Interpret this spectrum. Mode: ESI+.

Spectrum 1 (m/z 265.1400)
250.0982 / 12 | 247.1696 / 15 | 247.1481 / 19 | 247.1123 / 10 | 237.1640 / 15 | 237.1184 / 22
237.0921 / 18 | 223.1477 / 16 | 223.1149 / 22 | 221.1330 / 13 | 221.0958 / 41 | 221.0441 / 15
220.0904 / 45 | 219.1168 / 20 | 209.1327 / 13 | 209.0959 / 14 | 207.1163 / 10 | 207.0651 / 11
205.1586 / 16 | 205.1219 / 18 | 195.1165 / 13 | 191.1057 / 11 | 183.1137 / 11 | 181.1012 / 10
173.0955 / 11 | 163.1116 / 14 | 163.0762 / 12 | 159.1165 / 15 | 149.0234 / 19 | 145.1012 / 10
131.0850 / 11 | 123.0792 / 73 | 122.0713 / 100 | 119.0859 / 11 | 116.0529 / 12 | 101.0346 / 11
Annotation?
Fragments with one fitting formula: 122.0713 C6H8N3+, 101.0346 C3H5N2O2+. No formula scored well. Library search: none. It comes off at 768 s.

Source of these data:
Source given for the study: environmental samples
Mass spectrometer: Q Exactive
Preparation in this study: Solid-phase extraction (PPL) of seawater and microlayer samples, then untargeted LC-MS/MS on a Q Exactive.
Run details: material: total organic matter; extract: solid-phase extraction (PPL); setting: seaspray mesocosm
Title: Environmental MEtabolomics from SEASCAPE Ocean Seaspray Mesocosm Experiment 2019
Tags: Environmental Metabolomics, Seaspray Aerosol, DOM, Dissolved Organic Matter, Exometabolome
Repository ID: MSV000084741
